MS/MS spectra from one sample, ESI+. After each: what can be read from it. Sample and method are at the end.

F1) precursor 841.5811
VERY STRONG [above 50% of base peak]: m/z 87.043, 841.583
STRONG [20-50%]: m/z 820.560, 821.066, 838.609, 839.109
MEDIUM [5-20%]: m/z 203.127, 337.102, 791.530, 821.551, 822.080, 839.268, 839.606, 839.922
Low-mass fragments fit 87.043 C4H7O2+. Formula: undetermined. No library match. Observed at 554 s.

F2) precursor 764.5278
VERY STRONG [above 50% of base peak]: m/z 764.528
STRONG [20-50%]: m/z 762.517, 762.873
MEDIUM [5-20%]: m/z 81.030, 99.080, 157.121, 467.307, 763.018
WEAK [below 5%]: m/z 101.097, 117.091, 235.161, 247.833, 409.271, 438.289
Low-mass fragments fit 117.091 C6H13O2+, 101.097 C6H13O+. Formula: undetermined. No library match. Observed at 555 s.

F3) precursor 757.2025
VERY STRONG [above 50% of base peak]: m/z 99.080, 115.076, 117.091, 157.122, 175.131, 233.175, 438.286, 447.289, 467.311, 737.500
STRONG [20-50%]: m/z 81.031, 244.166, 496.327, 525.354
Low-mass fragments fit 157.122 C9H17O2+, 117.091 C6H13O2+. Formula: undetermined. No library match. Observed at 555 s.

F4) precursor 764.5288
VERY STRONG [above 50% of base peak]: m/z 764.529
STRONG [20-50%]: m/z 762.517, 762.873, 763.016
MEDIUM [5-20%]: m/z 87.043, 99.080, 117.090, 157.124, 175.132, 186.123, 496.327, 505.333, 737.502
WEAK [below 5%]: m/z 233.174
Low-mass fragments fit 99.080 C6H11O+, 87.043 C4H7O2+. Formula: undetermined. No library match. Observed at 556 s.

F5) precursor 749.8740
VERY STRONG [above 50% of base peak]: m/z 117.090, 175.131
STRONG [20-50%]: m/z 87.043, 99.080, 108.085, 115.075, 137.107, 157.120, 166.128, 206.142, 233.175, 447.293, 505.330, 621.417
Low-mass fragments fit 137.107 C8H13N2+, 87.043 C4H7O2+. Formula: undetermined. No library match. Observed at 558 s.

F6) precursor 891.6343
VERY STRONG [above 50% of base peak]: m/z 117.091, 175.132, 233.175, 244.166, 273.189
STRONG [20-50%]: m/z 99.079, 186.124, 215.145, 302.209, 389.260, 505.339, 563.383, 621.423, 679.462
Low-mass fragments fit 117.091 C6H13O2+. Formula: undetermined. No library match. Observed at 559 s.

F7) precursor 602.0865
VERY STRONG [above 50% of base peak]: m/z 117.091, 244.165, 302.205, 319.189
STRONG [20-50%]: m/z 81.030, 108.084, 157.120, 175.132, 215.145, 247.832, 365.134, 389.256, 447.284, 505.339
Low-mass fragments fit 117.091 C6H13O2+. Formula: undetermined. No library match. Observed at 559 s.

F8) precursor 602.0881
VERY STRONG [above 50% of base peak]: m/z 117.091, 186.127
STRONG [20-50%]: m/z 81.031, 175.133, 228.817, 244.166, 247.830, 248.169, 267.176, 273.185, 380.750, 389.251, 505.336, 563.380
Low-mass fragments fit 117.091 C6H13O2+. Formula: undetermined. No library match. Observed at 560 s.

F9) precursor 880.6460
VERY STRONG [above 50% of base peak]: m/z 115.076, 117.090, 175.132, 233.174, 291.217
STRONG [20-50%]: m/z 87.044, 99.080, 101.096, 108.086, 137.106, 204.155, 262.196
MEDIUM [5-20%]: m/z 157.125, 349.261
Low-mass fragments fit 115.076 C6H11O2+, 87.044 C4H7O2+. Formula: undetermined. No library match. Observed at 560 s.

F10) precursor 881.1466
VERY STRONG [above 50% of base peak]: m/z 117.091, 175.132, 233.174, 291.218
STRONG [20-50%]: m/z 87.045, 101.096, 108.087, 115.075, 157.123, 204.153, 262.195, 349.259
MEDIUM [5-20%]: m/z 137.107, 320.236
Low-mass fragments fit 137.107 C8H13N2+, 117.091 C6H13O2+, 115.075 C6H11O2+, 101.096 C6H13O+. Formula: undetermined. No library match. Observed at 561 s.

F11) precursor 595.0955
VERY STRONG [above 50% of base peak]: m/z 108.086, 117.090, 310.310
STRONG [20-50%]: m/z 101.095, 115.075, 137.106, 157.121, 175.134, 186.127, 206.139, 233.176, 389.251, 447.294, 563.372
Low-mass fragments fit 137.106 C8H13N2+, 115.075 C6H11O2+. Formula: undetermined. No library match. Observed at 561 s.

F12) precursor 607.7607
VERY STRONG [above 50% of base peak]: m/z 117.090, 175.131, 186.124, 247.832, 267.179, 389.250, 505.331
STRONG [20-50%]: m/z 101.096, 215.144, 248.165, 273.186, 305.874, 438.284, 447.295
Low-mass fragments fit 101.096 C6H13O+. Formula: undetermined. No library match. Observed at 562 s.

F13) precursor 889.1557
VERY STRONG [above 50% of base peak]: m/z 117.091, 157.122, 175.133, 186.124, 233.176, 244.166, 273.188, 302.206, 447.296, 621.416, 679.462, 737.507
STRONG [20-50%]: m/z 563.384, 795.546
Low-mass fragments fit 157.122 C9H17O2+. Formula: undetermined. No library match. Observed at 563 s.

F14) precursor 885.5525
VERY STRONG [above 50% of base peak]: m/z 547.234 [C33H31N4O4+], 607.253 [C35H35N4O6+], 885.554 [C55H73N4O6+ precursor]
STRONG [20-50%]: m/z 87.044 [C4H7O2+], 548.238, 579.265, 606.246 [C35H34N4O6+•], 608.253, 882.664, 883.652
MEDIUM [5-20%]: m/z 117.090 [C6H13O2+], 157.124, 229.143, 474.199 [C27H28N3O5+]
Ion C55H73N4O6+, likely [M+H]+ of C55H72N4O6; structure open. (p = 0.74). Observed at 570 s.
Chance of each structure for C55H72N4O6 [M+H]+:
  0.22 Pheophytin-b, C=Cc1c(C)c2cc3nc(c4c5[nH]c(cc6nc(cc1[nH]2)C(C=O)=C6CC)c(C)c5C(=O)C4C(=O)OC)C(CCC(=O)OCC=C(C)CCCC(C)CCCC(C)CCCC(C)C)C3C
  0.09 C=CC1=C(C)c2cc3[nH]c(c4c5nc(cc6[nH]c(cc1n2)c(C=O)c6CC)C(C)=C5C(=O)C4C(=O)OC)C(CCC(=O)OCC=C(C)CCCC(C)CCCC(C)CCCC(C)C)C3C
  0.04 C=Cc1c(C=O)c2cc3nc(c4c5[nH]c(cc6nc(cc1[nH]2)C(C)=C6CC)c(C)c5C(=O)C4C(=O)OC)C(CCC(=O)OCC=C(C)CCCC(C)CCCC(C)CCCC(C)C)C3C
  0.04 C=Cc1c(C=O)c2cc3nc(c4c5[nH]c(cc6nc(cc1[nH]2)C(C)=C6CC)c(C)c5C(O)=C4C(=O)OC)C(CCC(=O)OCC=C(C)CCCC(C)CCCC(C)CCCC(C)C)C3C
  0.61 none of these

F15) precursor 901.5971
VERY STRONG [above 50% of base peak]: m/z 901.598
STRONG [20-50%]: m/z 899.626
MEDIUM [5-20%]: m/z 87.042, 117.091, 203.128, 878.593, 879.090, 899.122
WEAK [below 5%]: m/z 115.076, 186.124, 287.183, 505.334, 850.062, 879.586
Low-mass fragments fit 117.091 C6H13O2+, 115.076 C6H11O2+. Formula: undetermined. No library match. Observed at 570 s.

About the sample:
Source: Homo sapiens
MS platform: maXis
Preparation in this study: Fecal extraction by standard SOP; Dionex UHPLC with Kinetex C18 column (50x2.1 mm), water/acetonitrile with 0.1% formic acid gradient, 13 min; Bruker maXis Impact HD qTOF, m/z 80-2000, data-dependent MS/MS.
Material: feces
Title: Danone fermentation study
